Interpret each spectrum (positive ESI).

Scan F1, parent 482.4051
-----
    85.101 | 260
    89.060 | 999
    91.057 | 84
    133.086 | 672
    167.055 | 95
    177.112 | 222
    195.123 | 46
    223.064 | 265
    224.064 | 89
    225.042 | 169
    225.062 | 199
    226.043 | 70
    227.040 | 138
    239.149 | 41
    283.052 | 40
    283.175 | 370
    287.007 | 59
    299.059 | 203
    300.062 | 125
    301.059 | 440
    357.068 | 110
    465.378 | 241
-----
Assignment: Ion C25H56NO7+, likely [M+NH4]+ of C25H52O7; structure open. This scan alone may not settle the call. Retention 654 s.
Candidates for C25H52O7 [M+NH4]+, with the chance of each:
  CCCCCCCCCCCCCOCCOCCOCCOCCOCCOCCO 0.22
  CCCCCCCCCCCC(C)OCCOCCOCCOCCOCCOCCO (in silico) 0.06
  other 0.72
Peak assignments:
  465.378 C25H53O7+ (NH3 lost)
  283.175 C12H27O7+
  239.149 C10H23O6+
  195.123 C8H19O5+
  167.055 C5H11O6+
  85.101 C6H13+

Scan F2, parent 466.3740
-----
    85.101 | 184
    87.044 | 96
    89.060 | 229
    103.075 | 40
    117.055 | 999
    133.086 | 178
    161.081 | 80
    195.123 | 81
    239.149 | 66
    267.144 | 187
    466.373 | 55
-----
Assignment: Tentatively CCCCCCCCCCCCCOCCOCCOCCOCCOCC(=O)OC or a related isomer (C24H48O7, [M+NH4]+). Likely class: Carboxylic acids and derivatives. Retention 669 s.
Candidates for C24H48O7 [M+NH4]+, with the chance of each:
  CCCCCCCCCCCCCOCCOCCOCCOCCOCC(=O)OC 0.59
  other 0.41
Peak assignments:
  466.373 C24H52NO7+ precursor
  267.144 C11H23O7+
  239.149 C10H23O6+
  195.123 C8H19O5+
  161.081 C7H13O4+
  117.055 C5H9O3+
  103.075 C5H11O2+
  87.044 C4H7O2+
  85.101 C6H13+

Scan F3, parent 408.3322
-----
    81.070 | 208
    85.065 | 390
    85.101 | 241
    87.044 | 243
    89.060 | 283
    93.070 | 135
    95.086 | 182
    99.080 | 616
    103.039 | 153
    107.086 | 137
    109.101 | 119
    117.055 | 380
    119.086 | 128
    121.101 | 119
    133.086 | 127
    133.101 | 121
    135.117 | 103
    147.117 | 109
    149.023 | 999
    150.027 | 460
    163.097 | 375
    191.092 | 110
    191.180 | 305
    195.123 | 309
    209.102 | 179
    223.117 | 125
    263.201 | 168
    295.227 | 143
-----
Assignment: Ion formula probably C21H46NO6+. Retention 658 s.
Peak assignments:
  295.227 C18H31O3+
  223.117 C9H19O6+
  209.102 C8H17O6+
  195.123 C8H19O5+
  191.180 C14H23+
  191.092 C8H15O5+
  163.097 C7H15O4+
  147.117 C11H15+
  135.117 C10H15+
  119.086 C9H11+
  117.055 C5H9O3+
  109.101 C8H13+
  107.086 C8H11+
  103.039 C4H7O3+
  99.080 C6H11O+
  95.086 C7H11+
  93.070 C7H9+
  87.044 C4H7O2+
  85.101 C6H13+
  85.065 C5H9O+
  81.070 C6H9+

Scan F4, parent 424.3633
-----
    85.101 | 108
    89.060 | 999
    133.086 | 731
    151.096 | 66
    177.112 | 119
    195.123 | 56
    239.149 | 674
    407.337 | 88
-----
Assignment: Tentatively Laureth-5, CCCCCCCCCCCCOCCOCCOCCOCCOCCO or a related isomer (C22H46O6, [M+NH4]+). Likely class: Organooxygen compounds. Retention 653 s.
Candidates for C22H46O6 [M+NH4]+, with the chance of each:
  Laureth-5, CCCCCCCCCCCCOCCOCCOCCOCCOCCO 0.53
  other 0.47
Peak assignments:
  407.337 C22H47O6+ (NH3 lost)
  239.149 C10H23O6+
  195.123 C8H19O5+
  151.096 C6H15O4+
  85.101 C6H13+

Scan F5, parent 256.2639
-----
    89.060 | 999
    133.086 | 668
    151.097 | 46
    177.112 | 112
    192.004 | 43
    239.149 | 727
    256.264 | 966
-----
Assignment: The ion is C16H34NO+. This scan alone may not settle the call. Some main peaks are unassigned, so the spectrum may be mixed. Retention 677 s.

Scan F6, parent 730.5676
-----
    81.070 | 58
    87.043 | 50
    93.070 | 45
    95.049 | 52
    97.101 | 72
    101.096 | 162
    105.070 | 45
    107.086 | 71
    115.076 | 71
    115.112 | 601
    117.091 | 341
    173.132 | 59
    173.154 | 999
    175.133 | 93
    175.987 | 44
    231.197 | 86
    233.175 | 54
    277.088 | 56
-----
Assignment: Ion C37H80NO12+, likely [M+NH4]+ of C37H76O12; structure open. Retention 668 s.
Candidates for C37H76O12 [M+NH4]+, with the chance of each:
  CCCCOCC(C)OCC(C)OCC(C)OCC(C)OCC(C)OCC(C)OCC(C)OCC(C)OCC(C)OCC(C)OCC(C)O 0.38
  CCCCOC(C)COC(C)COC(C)COC(C)COC(C)COC(C)COC(C)COC(C)COC(C)COC(C)COC(C)CO 0.13
  CCCCOCCCOCCCOCCCOCCCOCCCOCCCOCCCOCCCOCCCOCCCOCCCO 0.03
  other 0.46
Peak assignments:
  233.175 C12H25O4+
  175.133 C9H19O3+
  173.154 C10H21O2+
  173.132 C13H17+
  117.091 C6H13O2+
  115.112 C7H15O+
  115.076 C6H11O2+
  107.086 C8H11+
  105.070 C8H9+
  101.096 C6H13O+
  97.101 C7H13+
  95.049 C6H7O+
  93.070 C7H9+
  87.043 C4H7O2+
  81.070 C6H9+

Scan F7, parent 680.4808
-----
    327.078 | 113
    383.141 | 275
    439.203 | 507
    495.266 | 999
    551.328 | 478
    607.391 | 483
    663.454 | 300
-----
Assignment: [M+NH4]+ of C42H63O4P, probably Tris(2,4-di-tert-butylphenyl)phosphate, CC(C)(C)c1ccc(OP(=O)(Oc2ccc(C(C)(C)C)cc2C(C)(C)C)Oc2ccc(C(C)(C)C)cc2C(C)(C)C)c(C(C)(C)C)c1. Retention 661 s.
Candidates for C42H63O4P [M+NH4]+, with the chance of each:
  Tris(2,4-di-tert-butylphenyl)phosphate, CC(C)(C)c1ccc(OP(=O)(Oc2ccc(C(C)(C)C)cc2C(C)(C)C)Oc2ccc(C(C)(C)C)cc2C(C)(C)C)c(C(C)(C)C)c1 0.84
  other 0.16
Peak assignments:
  663.454 C42H64O4P+ (NH3 lost)
  607.391 C38H56O4P+ (C4H11N lost)
  551.328 C34H48O4P+
  495.266 C30H40O4P+
  439.203 C26H32O4P+
  383.141 C22H24O4P+
  327.078 C18H16O4P+

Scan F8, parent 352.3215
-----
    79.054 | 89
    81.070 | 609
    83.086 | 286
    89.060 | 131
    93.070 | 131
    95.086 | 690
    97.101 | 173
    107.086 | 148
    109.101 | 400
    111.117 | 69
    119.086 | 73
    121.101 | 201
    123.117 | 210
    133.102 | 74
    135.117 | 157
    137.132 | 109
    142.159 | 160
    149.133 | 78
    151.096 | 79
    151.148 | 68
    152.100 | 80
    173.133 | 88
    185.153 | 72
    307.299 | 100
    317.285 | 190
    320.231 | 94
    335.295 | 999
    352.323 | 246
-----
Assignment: Tentatively the lipid FA 22:3 (C22H38O2, [M+NH4]+). Retention 663 s.
Peak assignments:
  352.323 C22H42NO2+ precursor
  335.295 C22H39O2+ (NH3 lost)
  307.299 C21H39O+ (CH3NO lost)
  185.153 C11H21O2+
  173.133 C13H17+
  151.148 C11H19+
  149.133 C11H17+
  137.132 C10H17+
  135.117 C10H15+
  123.117 C9H15+
  119.086 C9H11+
  111.117 C8H15+
  109.101 C8H13+
  107.086 C8H11+
  97.101 C7H13+
  95.086 C7H11+
  93.070 C7H9+
  83.086 C6H11+
  81.070 C6H9+
  79.054 C6H7+

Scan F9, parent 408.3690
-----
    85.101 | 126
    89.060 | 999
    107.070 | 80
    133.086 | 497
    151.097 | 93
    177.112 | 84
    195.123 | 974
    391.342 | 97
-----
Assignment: Tentatively 2-[2-[2-(2-tetradecoxyethoxy)ethoxy]ethoxy]ethanol, CCCCCCCCCCCCCCOCCOCCOCCOCCO or a related isomer (C22H46O5, [M+NH4]+). Likely class: Organooxygen compounds. Retention 677 s.
Candidates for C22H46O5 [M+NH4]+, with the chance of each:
  2-[2-[2-(2-tetradecoxyethoxy)ethoxy]ethoxy]ethanol, CCCCCCCCCCCCCCOCCOCCOCCOCCO 0.62
  other 0.38
Peak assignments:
  391.342 C22H47O5+ (NH3 lost)
  195.123 C8H19O5+
  151.097 C6H15O4+
  107.070 C4H11O3+
  85.101 C6H13+

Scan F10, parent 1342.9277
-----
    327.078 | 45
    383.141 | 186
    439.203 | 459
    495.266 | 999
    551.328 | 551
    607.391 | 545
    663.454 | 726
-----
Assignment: Ion formula probably C84H130NO8P2+. This ion alone may not settle the call. Some main peaks are unassigned, so the spectrum may be mixed. Retention 671 s.

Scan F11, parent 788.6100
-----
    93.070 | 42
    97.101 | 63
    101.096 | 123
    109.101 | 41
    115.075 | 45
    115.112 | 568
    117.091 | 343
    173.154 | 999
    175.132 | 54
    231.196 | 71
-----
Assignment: Ion C40H86NO13+, likely [M+NH4]+ of C40H82O13; structure open. Retention 677 s.
Candidates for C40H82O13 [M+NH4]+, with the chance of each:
  CCCCOCC(C)OCC(C)OCC(C)OCC(C)OCC(C)OCC(C)OCC(C)OCC(C)OCC(C)OCC(C)OCC(C)OCC(C)O 0.49
  CCCCOC(C)COC(C)COC(C)COC(C)COC(C)COC(C)COC(C)COC(C)COC(C)COC(C)COC(C)COC(C)CO 0.15
  other 0.36
Peak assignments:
  231.196 C13H27O3+
  175.132 C9H19O3+
  173.154 C10H21O2+
  117.091 C6H13O2+
  115.112 C7H15O+
  115.075 C6H11O2+
  109.101 C8H13+
  101.096 C6H13O+
  97.101 C7H13+
  93.070 C7H9+

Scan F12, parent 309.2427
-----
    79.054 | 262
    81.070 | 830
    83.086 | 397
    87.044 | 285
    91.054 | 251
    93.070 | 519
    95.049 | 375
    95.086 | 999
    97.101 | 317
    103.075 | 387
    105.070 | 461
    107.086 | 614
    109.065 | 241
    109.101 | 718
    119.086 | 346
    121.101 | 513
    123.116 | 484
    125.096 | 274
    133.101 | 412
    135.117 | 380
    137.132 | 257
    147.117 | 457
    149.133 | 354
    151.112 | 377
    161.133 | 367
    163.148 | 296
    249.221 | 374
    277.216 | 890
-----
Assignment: Tentatively the lipid MG 16:2 (C19H34O4, [M+H-H2O]+). Retention 661 s.
Peak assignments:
  277.216 C18H29O2+ (CH4O lost)
  249.221 C17H29O+ (C2H4O2 lost)
  163.148 C12H19+
  161.133 C12H17+
  151.112 C10H15O+
  149.133 C11H17+
  147.117 C11H15+
  137.132 C10H17+
  135.117 C10H15+
  125.096 C8H13O+
  123.116 C9H15+
  119.086 C9H11+
  109.101 C8H13+
  109.065 C7H9O+
  107.086 C8H11+
  105.070 C8H9+
  103.075 C5H11O2+
  97.101 C7H13+
  95.086 C7H11+
  95.049 C6H7O+
  93.070 C7H9+
  91.054 C7H7+
  87.044 C4H7O2+
  83.086 C6H11+
  81.070 C6H9+
  79.054 C6H7+

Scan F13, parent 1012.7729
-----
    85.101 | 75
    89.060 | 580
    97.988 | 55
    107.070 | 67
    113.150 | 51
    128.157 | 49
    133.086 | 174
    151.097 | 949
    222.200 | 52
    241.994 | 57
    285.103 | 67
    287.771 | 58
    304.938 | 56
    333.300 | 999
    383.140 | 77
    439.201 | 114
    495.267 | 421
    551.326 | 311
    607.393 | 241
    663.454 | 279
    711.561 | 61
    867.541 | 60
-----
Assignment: Fragments with one fitting formula: 151.097 C6H15O4+, 107.070 C4H11O3+, 89.060 C4H9O2+, 85.101 C6H13+. Possible markers: 89.060 (polyethylene glycol unit). No confident formula. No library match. Retention 670 s.

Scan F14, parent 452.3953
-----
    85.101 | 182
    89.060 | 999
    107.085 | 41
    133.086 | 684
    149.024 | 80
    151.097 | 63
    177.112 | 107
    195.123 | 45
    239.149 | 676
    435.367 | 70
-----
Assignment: [M+NH4]+ of C24H50O6; probably CCCCCCCCCCCCCCOCCOCCOCCOCCOCCO or a near isomer. Likely class: Organooxygen compounds. Retention 677 s.
Candidates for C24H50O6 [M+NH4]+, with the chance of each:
  CCCCCCCCCCCCCCOCCOCCOCCOCCOCCO 0.72
  other 0.28
Peak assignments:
  435.367 C24H51O6+ (NH3 lost)
  239.149 C10H23O6+
  195.123 C8H19O5+
  151.097 C6H15O4+
  107.085 C8H11+
  85.101 C6H13+

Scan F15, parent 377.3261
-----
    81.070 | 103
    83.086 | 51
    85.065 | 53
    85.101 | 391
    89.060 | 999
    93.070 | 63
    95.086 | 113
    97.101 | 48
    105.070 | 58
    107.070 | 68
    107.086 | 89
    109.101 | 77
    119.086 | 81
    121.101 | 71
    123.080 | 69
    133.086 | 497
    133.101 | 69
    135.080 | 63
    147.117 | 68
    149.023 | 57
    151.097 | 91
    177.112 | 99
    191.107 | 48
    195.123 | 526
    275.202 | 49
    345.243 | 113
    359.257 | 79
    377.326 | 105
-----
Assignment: Tentatively 2-[2-[2-(2-tridecoxyethoxy)ethoxy]ethoxy]ethanol, CCCCCCCCCCCCCOCCOCCOCCOCCO or a related isomer (C21H44O5, [M+H]+). Retention 655 s.
Candidates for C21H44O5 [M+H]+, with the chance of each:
  2-[2-[2-(2-tridecoxyethoxy)ethoxy]ethoxy]ethanol, CCCCCCCCCCCCCOCCOCCOCCOCCO 0.59
  other 0.41
Peak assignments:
  377.326 C21H45O5+ precursor
  195.123 C8H19O5+
  151.097 C6H15O4+
  147.117 C11H15+
  135.080 C9H11O+
  123.080 C8H11O+
  119.086 C9H11+
  109.101 C8H13+
  107.086 C8H11+
  107.070 C4H11O3+
  105.070 C8H9+
  97.101 C7H13+
  95.086 C7H11+
  93.070 C7H9+
  85.101 C6H13+
  85.065 C5H9O+
  83.086 C6H11+
  81.070 C6H9+

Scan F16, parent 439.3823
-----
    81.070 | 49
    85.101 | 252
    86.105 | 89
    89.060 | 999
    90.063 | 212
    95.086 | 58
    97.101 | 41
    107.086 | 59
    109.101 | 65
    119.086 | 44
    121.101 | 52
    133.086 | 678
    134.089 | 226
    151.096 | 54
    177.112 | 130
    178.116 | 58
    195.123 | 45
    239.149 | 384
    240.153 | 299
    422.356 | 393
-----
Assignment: Precursor loses NH3 to 422.356. Fragments with one fitting formula: 151.096 C6H15O4+, 109.101 C8H13+, 107.086 C8H11+, 95.086 C7H11+, 89.060 C4H9O2+, 85.101 C6H13+. Possible markers: 89.060 (polyethylene glycol unit). No confident formula. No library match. Retention 655 s.

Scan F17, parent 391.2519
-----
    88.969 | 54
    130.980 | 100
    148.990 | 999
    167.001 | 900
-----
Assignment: Ion C20H39O5S+, likely [M+H]+ of C20H38O5S; structure open. Retention 659 s.
Candidates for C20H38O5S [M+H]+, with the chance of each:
  CCCCC(CC)COC(=O)CS(=O)CC(=O)OCC(CC)CCCC (in silico) 0.13
  bis(2-ethylhexyl) 2-hydroxysulfanylbutanedioate, CCCCC(CC)COC(=O)CC(SO)C(=O)OCC(CC)CCCC 0.04
  other 0.83
Peak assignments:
  167.001 C4H7O5S+
  148.990 C4H5O4S+
  130.980 C4H3O3S+
  88.969 C2HO2S+

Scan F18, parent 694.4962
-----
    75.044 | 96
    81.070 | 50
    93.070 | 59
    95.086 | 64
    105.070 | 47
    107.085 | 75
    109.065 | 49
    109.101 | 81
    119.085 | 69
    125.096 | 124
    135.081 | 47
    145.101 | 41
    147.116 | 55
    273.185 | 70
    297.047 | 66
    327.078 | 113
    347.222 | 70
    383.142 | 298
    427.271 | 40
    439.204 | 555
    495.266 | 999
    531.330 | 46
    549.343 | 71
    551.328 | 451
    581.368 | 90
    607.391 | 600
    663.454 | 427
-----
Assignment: Precursor loses CH5N to 663.454. Fragments with one fitting formula: 147.116 C11H15+, 125.096 C8H13O+, 119.085 C9H11+, 109.101 C8H13+, 107.085 C8H11+, 95.086 C7H11+, 93.070 C7H9+, 75.044 C3H7O2+. No confident formula. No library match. Retention 667 s.

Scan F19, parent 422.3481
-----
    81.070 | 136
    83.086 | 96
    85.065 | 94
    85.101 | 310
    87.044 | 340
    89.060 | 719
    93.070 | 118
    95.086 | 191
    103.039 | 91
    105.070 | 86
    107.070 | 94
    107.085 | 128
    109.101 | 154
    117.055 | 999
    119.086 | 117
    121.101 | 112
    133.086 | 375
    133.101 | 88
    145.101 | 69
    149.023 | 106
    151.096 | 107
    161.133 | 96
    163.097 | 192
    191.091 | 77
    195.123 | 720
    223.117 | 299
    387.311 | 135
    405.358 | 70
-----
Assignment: Ion C22H48NO6+, likely [M+NH4]+ of C22H44O6; structure open. Retention 675 s.
Candidates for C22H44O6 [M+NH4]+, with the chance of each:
  methyl 2-[2-[2-(2-tridecoxyethoxy)ethoxy]ethoxy]acetate, CCCCCCCCCCCCCOCCOCCOCCOCC(=O)OC 0.07
  methyl 3-[2-[2-(2-dodecoxyethoxy)ethoxy]ethoxy]propanoate, CCCCCCCCCCCCOCCOCCOCCOCCC(=O)OC 0.05
  other 0.88
Peak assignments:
  387.311 C22H43O5+ (H2O + NH3 lost)
  223.117 C9H19O6+
  195.123 C8H19O5+
  191.091 C8H15O5+
  163.097 C7H15O4+
  161.133 C12H17+
  151.096 C6H15O4+
  145.101 C11H13+
  119.086 C9H11+
  117.055 C5H9O3+
  109.101 C8H13+
  107.085 C8H11+
  107.070 C4H11O3+
  105.070 C8H9+
  103.039 C4H7O3+
  95.086 C7H11+
  93.070 C7H9+
  87.044 C4H7O2+
  85.101 C6H13+
  85.065 C5H9O+
  83.086 C6H11+
  81.070 C6H9+

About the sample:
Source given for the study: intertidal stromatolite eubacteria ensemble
MS platform: Q Exactive
Material: pool water (dissolved organic matter)
Setting: stromatolite barrage pool
Method: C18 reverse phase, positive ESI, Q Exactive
Site: S3
Dataset: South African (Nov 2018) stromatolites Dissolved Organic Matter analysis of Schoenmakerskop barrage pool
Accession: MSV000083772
